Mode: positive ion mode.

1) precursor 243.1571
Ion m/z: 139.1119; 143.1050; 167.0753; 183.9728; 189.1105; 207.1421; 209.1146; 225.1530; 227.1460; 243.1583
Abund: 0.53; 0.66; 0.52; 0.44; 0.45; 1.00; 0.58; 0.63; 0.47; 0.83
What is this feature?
Ion formula probably C13H23O4+. A better scan would help confirm this. Much of the strong signal is not assigned to this ion. tR 2.9 min.

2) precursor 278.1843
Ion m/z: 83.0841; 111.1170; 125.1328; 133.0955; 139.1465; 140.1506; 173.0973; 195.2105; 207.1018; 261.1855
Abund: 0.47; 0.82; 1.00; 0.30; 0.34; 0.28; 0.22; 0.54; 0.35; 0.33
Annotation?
By mass alone: 125.1328 C9H17+, 111.1170 C8H15+, 83.0841 C6H11+. tR 4.9 min.

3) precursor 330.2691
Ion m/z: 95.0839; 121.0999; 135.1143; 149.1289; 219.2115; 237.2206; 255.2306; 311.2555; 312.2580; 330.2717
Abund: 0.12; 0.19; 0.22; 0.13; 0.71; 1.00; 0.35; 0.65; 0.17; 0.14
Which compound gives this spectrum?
Ion formula probably C19H37O4+. What was isolated is the M+1 isotope of that ion. Confidence 0.77. tR 6.8 min.

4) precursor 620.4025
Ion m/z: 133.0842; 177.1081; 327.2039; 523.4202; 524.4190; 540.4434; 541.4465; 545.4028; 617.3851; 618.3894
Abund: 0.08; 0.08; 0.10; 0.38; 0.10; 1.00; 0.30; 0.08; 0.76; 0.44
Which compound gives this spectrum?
Ion formula probably C28H62NO11S+. This ion alone may not settle the call. tR 6.9 min.

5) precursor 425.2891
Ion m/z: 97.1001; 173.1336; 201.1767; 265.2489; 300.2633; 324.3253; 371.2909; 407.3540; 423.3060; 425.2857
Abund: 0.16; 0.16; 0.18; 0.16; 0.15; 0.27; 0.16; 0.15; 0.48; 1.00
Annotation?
By mass alone: 97.1001 C7H13+. tR 7.5 min.

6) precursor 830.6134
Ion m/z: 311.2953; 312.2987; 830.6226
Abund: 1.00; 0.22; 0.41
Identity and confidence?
Likely CCCCCCCCCCCCCCCCCC(=O)OCCOCCOCCOCCOCCOCCOCCOCCOCCOCCOCCOCCO or a close isomer (C42H84O14, [M+NH4]+). Confidence 0.71. tR 8.1 min.
Ranked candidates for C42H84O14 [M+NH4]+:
  0.71 CCCCCCCCCCCCCCCCCC(=O)OCCOCCOCCOCCOCCOCCOCCOCCOCCOCCOCCOCCO
  0.29 not listed
Peak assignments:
  830.6226: C42H88NO14+ (precursor)
  311.2953: C20H39O2+

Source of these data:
Organism or sample type: Homo sapiens
Acquired on: maXis
Preparation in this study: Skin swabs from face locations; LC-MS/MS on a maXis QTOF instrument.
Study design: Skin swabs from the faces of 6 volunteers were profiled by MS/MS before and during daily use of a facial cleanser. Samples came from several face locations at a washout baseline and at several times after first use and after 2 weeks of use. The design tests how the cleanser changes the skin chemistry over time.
Material: facial skin swab
Time: day 1, 24 hours after first use
Treatment: Colgate facial cleanser
Project: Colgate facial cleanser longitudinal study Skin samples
Tags: Facial cleanser, skin, temporal
MassIVE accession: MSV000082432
